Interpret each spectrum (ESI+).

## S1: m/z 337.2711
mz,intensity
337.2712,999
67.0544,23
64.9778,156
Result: The ion is C19H38NaO3+. This ion alone may not settle the call. tR 7.6 min.

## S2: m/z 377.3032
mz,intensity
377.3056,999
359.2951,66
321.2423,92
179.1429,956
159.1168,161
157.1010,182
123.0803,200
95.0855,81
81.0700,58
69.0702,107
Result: Ion formula probably C24H41O3+. Confidence 0.72. tR 7.6 min.
Peaks:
- m/z 69.0702 C5H9+
- m/z 81.0700 C6H9+
- m/z 95.0855 C7H11+
- m/z 123.0803 C8H11O+
- m/z 157.1010 C12H13+
- m/z 159.1168 C12H15+
- m/z 179.1429 C12H19O+
- m/z 321.2423 C20H33O3+ (C4H8 lost)
- m/z 359.2951 C24H39O2+ (H2O lost)
- m/z 377.3056 C24H41O3+ (precursor)

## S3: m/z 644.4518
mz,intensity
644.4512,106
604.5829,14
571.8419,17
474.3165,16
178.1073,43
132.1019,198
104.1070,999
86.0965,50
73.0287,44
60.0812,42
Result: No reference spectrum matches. Candidate ion formulas, none certain: C38H62NO7+ (score 0.86, explains 78%). If right, neutral C38H61NO7, [M+H]+. If C38H62NO7+: peaks explained: 178.1073 C7H16NO4+, 132.1019 C6H14NO2+, 104.1070 C5H14NO+, 86.0965 C5H12N+, 73.0287 C3H5O2+, 60.0812 C3H10N+. tR 7.7 min.

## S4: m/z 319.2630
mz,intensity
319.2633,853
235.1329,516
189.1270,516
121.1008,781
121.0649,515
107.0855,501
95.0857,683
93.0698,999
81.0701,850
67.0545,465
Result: A weak lead: FA 20:3;O methyl ester, C21H36O3, [M+H-H2O]+. Confidence 0.70. tR 7.7 min.
Peaks:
- m/z 67.0545 C5H7+
- m/z 81.0701 C6H9+
- m/z 93.0698 C7H9+
- m/z 95.0857 C7H11+
- m/z 107.0855 C8H11+
- m/z 121.0649 C8H9O+
- m/z 121.1008 C9H13+
- m/z 189.1270 C13H17O+
- m/z 319.2633 C21H35O2+ (precursor)

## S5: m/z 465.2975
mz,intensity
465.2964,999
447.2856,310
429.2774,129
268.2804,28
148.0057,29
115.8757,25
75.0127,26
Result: Ion formula probably C28H42NaO4+. Confidence 0.66. tR 7.7 min.
Peaks:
- m/z 447.2856 C28H40NaO3+ (H2O lost)
- m/z 465.2964 C28H42NaO4+ (precursor)

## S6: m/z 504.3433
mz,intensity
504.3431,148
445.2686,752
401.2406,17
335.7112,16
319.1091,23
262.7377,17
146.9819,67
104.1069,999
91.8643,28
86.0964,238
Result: A weak lead: LPC O-16:0, C24H52NO6P, [M+Na]+. Confidence 0.64. tR 7.8 min.
Peaks:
- m/z 86.0964 C5H12N+
- m/z 104.1069 C5H14NO+
- m/z 146.9819 C2H5NaO4P+
- m/z 445.2686 C21H43NaO6P+ (C3H9N lost)
- m/z 504.3431 C24H52NNaO6P+ (precursor)

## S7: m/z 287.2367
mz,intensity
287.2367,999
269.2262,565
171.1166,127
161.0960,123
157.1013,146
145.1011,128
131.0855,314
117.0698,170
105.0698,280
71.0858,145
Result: C20H31O+; most likely C20H32O2 as [M+H-H2O]+. No structure assigned. Confidence 0.86. tR 7.8 min.
Peaks:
- m/z 71.0858 C5H11+
- m/z 105.0698 C8H9+
- m/z 117.0698 C9H9+
- m/z 131.0855 C10H11+
- m/z 145.1011 C11H13+
- m/z 157.1013 C12H13+
- m/z 161.0960 C11H13O+
- m/z 171.1166 C13H15+
- m/z 269.2262 C20H29+ (H2O lost)
- m/z 287.2367 C20H31O+ (precursor)

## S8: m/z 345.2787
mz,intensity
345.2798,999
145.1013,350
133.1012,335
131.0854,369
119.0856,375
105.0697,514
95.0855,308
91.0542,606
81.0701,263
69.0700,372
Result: A weak lead: FA 22:4;O methyl ester, C23H38O3, [M+H-H2O]+. Confidence 0.56. tR 7.9 min.
Peaks:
- m/z 69.0700 C5H9+
- m/z 81.0701 C6H9+
- m/z 91.0542 C7H7+
- m/z 95.0855 C7H11+
- m/z 105.0697 C8H9+
- m/z 119.0856 C9H11+
- m/z 131.0854 C10H11+
- m/z 133.1012 C10H13+
- m/z 145.1013 C11H13+
- m/z 345.2798 C23H37O2+ (precursor)

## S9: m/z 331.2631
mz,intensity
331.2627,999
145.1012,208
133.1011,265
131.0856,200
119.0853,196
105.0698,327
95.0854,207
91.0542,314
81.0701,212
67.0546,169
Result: C22H35O2+; most likely C22H34O2 as [M+H]+. No structure assigned. Class: Fatty Acyls. Confidence 0.78. tR 7.9 min.
Peaks:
- m/z 67.0546 C5H7+
- m/z 81.0701 C6H9+
- m/z 91.0542 C7H7+
- m/z 95.0854 C7H11+
- m/z 105.0698 C8H9+
- m/z 119.0853 C9H11+
- m/z 131.0856 C10H11+
- m/z 133.1011 C10H13+
- m/z 145.1012 C11H13+
- m/z 331.2627 C22H35O2+ (precursor)

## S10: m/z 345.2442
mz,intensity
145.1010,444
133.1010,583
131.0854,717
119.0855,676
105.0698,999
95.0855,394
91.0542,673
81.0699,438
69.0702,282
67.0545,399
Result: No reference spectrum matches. No confident formula. Fragments with one fitting formula: 145.1010 C11H13+, 133.1010 C10H13+, 131.0854 C10H11+, 119.0855 C9H11+, 105.0698 C8H9+, 95.0855 C7H11+, 91.0542 C7H7+, 81.0699 C6H9+, 69.0702 C5H9+, 67.0545 C5H7+. Commonly read as 91.0542 (benzyl or tropylium), though other structures fit. tR 7.9 min.

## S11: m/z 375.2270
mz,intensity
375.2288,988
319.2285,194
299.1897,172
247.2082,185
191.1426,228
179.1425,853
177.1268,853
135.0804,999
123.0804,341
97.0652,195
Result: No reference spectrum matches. No confident formula. Fragments with one fitting formula: 135.0804 C9H11O+, 123.0804 C8H11O+, 97.0652 C6H9O+. tR 8.0 min.

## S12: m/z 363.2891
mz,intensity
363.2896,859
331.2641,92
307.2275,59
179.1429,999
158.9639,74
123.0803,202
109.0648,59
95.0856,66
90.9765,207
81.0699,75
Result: [M+H]+ of C23H38O3; a weak lead is methyl 11-(3,4-dimethyl-5-pentylfuran-2-yl)undec-10-enoate, CCCCCc1oc(C=CCCCCCCCCC(=O)OC)c(C)c1C or something close to it. Class: Fatty Acyls. Confidence 0.52. tR 8.0 min.
Peaks:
- m/z 81.0699 C6H9+
- m/z 95.0856 C7H11+
- m/z 109.0648 C7H9O+
- m/z 123.0803 C8H11O+
- m/z 179.1429 C12H19O+
- m/z 307.2275 C19H31O3+ (C4H8 lost)
- m/z 363.2896 C23H39O3+ (precursor)
Chance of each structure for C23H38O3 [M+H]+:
- methyl 11-(3,4-dimethyl-5-pentylfuran-2-yl)undec-10-enoate, CCCCCc1oc(C=CCCCCCCCCC(=O)OC)c(C)c1C, p=0.34
- other, p=0.66

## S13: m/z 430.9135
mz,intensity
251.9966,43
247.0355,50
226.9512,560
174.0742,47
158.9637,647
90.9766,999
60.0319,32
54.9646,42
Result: Reads as salt cluster ion (C6H6O12Na7+). Confidence 0.84. tR 8.1 min.

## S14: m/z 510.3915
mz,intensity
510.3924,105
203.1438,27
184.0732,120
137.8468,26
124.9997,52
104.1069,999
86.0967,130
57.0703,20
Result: Likely the lipid LPC O-18:0 (C26H56NO6P, [M+H]+). Confidence 0.76. tR 8.1 min.
Peaks:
- m/z 86.0967 C5H12N+
- m/z 104.1069 C5H14NO+
- m/z 124.9997 C2H6O4P+
- m/z 184.0732 C5H15NO4P+
- m/z 510.3924 C26H57NO6P+ (precursor)

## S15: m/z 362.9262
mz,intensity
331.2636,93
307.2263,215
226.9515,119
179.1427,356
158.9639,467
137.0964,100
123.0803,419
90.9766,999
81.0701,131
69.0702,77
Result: Likely inorganic or metal-containing ion. Confidence 0.80. tR 8.1 min.

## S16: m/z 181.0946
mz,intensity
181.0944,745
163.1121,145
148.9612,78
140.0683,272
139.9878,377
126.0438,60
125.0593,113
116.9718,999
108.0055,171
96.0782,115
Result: Ion formula probably C7H14N2NaO2+. tR 8.1 min.

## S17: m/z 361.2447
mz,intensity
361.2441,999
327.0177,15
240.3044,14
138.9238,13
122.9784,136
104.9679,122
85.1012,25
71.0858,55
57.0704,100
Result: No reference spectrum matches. No confident formula. Fragments with one fitting formula: 85.1012 C6H13+, 71.0858 C5H11+. tR 8.1 min.

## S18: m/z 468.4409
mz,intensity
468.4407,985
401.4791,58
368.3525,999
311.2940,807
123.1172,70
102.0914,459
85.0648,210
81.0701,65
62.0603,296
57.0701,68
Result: Likely CCCCCCCCCCCCCCCCCC(=O)OCCN1C(C)(C)CC(O)CC1(C)C or a close isomer (C29H57NO3, [M+H]+). Class: Fatty Acyls. Confidence 0.71. tR 8.1 min.
Peaks:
- m/z 57.0701 C4H9+
- m/z 62.0603 C2H8NO+
- m/z 81.0701 C6H9+
- m/z 85.0648 C5H9O+
- m/z 102.0914 C5H12NO+
- m/z 123.1172 C9H15+
- m/z 311.2940 C20H39O2+
- m/z 368.3525 C23H46NO2+
- m/z 468.4407 C29H58NO3+ (precursor)
Chance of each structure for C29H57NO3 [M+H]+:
- CCCCCCCCCCCCCCCCCC(=O)OCCN1C(C)(C)CC(O)CC1(C)C, p=0.71
- other, p=0.29

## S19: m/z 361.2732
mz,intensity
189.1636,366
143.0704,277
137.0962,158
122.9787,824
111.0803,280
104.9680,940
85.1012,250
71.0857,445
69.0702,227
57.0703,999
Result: The ion is C23H37O3+. A better scan would help confirm this. Confidence 0.95. tR 8.2 min.
Peaks:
- m/z 57.0703 C4H9+
- m/z 69.0702 C5H9+
- m/z 71.0857 C5H11+
- m/z 85.1012 C6H13+
- m/z 111.0803 C7H11O+
- m/z 137.0962 C9H13O+
- m/z 143.0704 C7H11O3+
- m/z 189.1636 C14H21+

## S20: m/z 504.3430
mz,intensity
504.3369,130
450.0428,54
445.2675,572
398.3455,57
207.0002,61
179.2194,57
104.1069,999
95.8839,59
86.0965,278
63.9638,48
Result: A weak lead: LPC O-16:0, C24H52NO6P, [M+Na]+. Confidence 0.63. tR 8.3 min.
Peaks:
- m/z 86.0965 C5H12N+
- m/z 104.1069 C5H14NO+
- m/z 445.2675 C21H43NaO6P+ (C3H9N lost)
- m/z 504.3369 C24H52NNaO6P+ (precursor)

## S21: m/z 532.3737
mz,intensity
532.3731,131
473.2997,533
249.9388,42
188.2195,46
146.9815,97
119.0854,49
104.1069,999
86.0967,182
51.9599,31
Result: Likely the lipid LPC O-18:0 (C26H56NO6P, [M+Na]+). Confidence 0.84. tR 8.3 min.
Peaks:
- m/z 86.0967 C5H12N+
- m/z 104.1069 C5H14NO+
- m/z 119.0854 C9H11+
- m/z 146.9815 C2H5NaO4P+
- m/z 473.2997 C23H47NaO6P+ (C3H9N lost)
- m/z 532.3731 C26H56NNaO6P+ (precursor)

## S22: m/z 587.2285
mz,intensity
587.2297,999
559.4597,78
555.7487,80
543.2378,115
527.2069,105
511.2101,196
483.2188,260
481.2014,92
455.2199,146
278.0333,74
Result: Ion formula probably C35H31N4O5+. A better scan would help confirm this. tR 8.3 min.

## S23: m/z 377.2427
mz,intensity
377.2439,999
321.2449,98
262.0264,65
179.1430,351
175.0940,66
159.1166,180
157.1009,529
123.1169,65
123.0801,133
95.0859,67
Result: Ion formula probably C21H33N2O4+. Confidence 0.56. tR 8.4 min.
Peaks:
- m/z 95.0859 C7H11+
- m/z 123.0801 C8H11O+
- m/z 123.1169 C9H15+
- m/z 157.1009 C12H13+
- m/z 159.1166 C12H15+
- m/z 179.1430 C12H19O+
- m/z 377.2439 C21H33N2O4+ (precursor)

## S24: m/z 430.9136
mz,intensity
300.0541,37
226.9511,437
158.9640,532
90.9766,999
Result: Reads as salt cluster ion (C6H6O12Na7+). Confidence 0.84. tR 8.4 min.

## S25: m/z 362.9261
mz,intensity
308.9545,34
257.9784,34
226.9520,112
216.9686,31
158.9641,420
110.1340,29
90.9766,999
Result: Reads as salt cluster ion (C5H5O10Na6+). Confidence 0.94. tR 8.4 min.

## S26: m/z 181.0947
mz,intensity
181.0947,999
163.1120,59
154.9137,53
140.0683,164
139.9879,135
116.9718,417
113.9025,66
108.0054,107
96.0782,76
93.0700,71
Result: Ion formula probably C7H14N2NaO2+. tR 8.5 min.

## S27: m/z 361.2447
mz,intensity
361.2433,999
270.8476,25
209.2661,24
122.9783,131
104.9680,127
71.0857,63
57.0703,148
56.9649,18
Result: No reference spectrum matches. No confident formula. Fragments with one fitting formula: 71.0857 C5H11+, 57.0703 C4H9+. tR 8.5 min.

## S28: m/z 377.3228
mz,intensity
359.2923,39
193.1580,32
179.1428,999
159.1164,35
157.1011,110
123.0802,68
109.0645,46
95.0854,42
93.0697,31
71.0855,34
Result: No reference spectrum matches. No confident formula. Fragments with one fitting formula: 157.1011 C12H13+, 123.0802 C8H11O+. tR 8.5 min.

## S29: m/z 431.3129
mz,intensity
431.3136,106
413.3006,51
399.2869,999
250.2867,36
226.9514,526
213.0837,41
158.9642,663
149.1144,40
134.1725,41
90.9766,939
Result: The ion is C25H44NaO4+. This ion alone may not settle the call. Some main peaks are unassigned, so the spectrum may be mixed. tR 8.5 min.

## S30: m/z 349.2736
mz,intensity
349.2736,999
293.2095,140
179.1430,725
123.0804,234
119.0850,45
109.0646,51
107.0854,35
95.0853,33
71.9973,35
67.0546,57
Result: [M+H]+ of C22H36O3; a weak lead is 12,15-Epoxy-13,14-dimethyleicosa-10,12,14-trienoic acid, CCCCCc1oc(C=CCCCCCCCCC(=O)O)c(C)c1C or something close to it. Confidence 0.50. tR 8.7 min.
Peaks:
- m/z 67.0546 C5H7+
- m/z 95.0853 C7H11+
- m/z 107.0854 C8H11+
- m/z 109.0646 C7H9O+
- m/z 119.0850 C9H11+
- m/z 123.0804 C8H11O+
- m/z 179.1430 C12H19O+
- m/z 349.2736 C22H37O3+ (precursor)
Chance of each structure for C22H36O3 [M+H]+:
- 12,15-Epoxy-13,14-dimethyleicosa-10,12,14-trienoic acid, CCCCCc1oc(C=CCCCCCCCCC(=O)O)c(C)c1C, p=0.38
- other, p=0.62

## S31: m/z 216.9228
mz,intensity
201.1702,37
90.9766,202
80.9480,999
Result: Reads as salt cluster ion (C2H2O4ClNa4+). A better scan would help confirm this. Confidence 0.95. tR 8.7 min.

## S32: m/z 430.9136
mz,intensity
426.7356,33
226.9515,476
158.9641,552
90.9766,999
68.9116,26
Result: Reads as salt cluster ion (C6H6O12Na7+). Confidence 0.84. tR 8.8 min.

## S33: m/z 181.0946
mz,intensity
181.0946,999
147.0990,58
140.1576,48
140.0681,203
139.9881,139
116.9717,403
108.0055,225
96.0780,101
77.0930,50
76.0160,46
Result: Ion formula probably C7H14N2NaO2+. tR 8.8 min.

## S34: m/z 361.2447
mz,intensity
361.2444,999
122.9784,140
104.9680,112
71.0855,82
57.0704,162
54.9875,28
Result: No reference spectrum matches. No confident formula. Fragments with one fitting formula: 71.0855 C5H11+, 57.0704 C4H9+. tR 8.8 min.

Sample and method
Source given for the study: environmental samples
Acquired on: Q Exactive
Sample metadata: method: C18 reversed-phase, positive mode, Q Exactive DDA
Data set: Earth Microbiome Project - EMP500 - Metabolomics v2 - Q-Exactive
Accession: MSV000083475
